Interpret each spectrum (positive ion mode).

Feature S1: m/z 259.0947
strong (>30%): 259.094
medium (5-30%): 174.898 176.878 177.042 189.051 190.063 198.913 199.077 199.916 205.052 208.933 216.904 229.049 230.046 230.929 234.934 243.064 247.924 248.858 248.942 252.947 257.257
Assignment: Ion formula C15H15O4+; adduct and structure open. This scan alone may not settle the call. Retention 549 s.

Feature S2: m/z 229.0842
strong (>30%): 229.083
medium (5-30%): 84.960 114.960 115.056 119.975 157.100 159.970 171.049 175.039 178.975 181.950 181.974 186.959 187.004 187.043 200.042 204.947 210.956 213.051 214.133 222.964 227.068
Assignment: Ion formula C14H13O3+; adduct and structure open. This scan alone may not settle the call. Retention 554 s.

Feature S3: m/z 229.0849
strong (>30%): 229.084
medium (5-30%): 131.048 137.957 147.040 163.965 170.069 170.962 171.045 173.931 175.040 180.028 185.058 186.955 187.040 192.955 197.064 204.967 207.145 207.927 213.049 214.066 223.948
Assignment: Best ion formula, uncertain: C14H13O3+. Retention 519 s.

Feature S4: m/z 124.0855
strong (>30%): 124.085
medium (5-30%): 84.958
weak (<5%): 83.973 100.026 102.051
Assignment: Reads as inorganic or metal-containing ion. This scan alone may not settle the call. Retention 575 s.

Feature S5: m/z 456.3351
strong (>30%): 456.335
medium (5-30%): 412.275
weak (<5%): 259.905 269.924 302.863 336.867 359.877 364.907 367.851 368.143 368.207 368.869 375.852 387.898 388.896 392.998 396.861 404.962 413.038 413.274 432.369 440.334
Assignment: Best ion formula, uncertain: C31H42N3+. Retention 514 s.

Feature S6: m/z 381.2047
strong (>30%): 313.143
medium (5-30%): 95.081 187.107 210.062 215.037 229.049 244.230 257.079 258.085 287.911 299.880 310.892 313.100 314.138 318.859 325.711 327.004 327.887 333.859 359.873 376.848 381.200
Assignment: Likely formula C24H28O4 ([M+H]+, ion C24H29O4+). Class: Coumarins and derivatives. This scan alone may not settle the call. Retention 559 s.
Peaks:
229.049 C13H9O4+ (loss of C11H20)
257.079 C15H13O4+ (loss of C9H16)
313.143 C19H21O4+ (loss of C5H8)
Structure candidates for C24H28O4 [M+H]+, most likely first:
Ponfolin, C=CC(C)(C)Oc1c2c(c(C(C)(C)C=C)c3oc(=O)ccc13)OC(C)(C)C=C2, p=0.39
Clausarin, C=CC(C)(C)c1cc2c(O)c3c(c(C(C)(C)C=C)c2oc1=O)OC(C)(C)C=C3, p=0.05
other, p=0.56

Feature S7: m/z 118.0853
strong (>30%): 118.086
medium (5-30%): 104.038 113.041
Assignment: Ion formula C5H12NO2+; adduct and structure open. This scan alone may not settle the call. Retention 537 s.

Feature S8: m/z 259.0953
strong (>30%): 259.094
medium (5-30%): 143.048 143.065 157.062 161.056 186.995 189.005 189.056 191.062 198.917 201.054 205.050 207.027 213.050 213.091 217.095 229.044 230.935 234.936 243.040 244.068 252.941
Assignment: Ion formula C15H15O4+; adduct and structure open. This scan alone may not settle the call. Retention 517 s.

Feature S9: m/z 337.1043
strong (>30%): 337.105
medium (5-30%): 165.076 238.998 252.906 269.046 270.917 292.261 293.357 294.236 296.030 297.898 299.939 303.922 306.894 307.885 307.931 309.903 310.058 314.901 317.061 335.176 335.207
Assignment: Best ion formula, uncertain: C18H18NaO5+. This scan alone may not settle the call. Much of the strong signal is not assigned to this ion. Retention 520 s.

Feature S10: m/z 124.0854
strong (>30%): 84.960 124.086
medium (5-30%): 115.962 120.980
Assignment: Reads as inorganic or metal-containing ion. This scan alone may not settle the call. Retention 509 s.

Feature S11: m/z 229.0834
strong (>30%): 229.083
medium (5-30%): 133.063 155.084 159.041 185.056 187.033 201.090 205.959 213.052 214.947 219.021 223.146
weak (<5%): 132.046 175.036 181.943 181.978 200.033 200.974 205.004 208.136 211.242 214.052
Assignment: Losses from the precursor: CO to 201.090, C2H2O3 to 155.084. Retention 490 s.

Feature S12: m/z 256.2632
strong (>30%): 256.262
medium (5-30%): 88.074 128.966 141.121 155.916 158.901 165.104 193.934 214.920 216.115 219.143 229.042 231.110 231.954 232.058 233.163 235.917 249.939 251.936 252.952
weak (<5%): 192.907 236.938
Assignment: Best ion formula, uncertain: C16H34NO+. This scan alone may not settle the call. Retention 548 s.

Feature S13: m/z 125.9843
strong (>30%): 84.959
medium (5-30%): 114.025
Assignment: Reads as inorganic or metal-containing ion. This scan alone may not settle the call. Retention 508 s.

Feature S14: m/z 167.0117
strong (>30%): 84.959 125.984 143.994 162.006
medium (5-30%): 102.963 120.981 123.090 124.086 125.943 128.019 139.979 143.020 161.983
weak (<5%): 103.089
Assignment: Reads as calcium adduct ion (CaC5H7N2O2+). This scan alone may not settle the call. Retention 554 s.

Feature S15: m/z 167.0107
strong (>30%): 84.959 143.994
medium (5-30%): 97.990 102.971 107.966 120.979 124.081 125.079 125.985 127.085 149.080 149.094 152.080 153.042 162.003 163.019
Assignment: Reads as inorganic or metal-containing ion. Retention 517 s.

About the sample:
Organism or sample type: Citrus sinensis
Instrument: maXis 4G
Preparation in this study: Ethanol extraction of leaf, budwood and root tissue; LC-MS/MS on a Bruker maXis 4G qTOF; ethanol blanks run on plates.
This injection: material: Leaf; genotype: rootstock Sour Orange; extract: ethanol; disease rating: 3; health: Sick; strain: Parson Brown scion; setting: orchard grove
Dataset: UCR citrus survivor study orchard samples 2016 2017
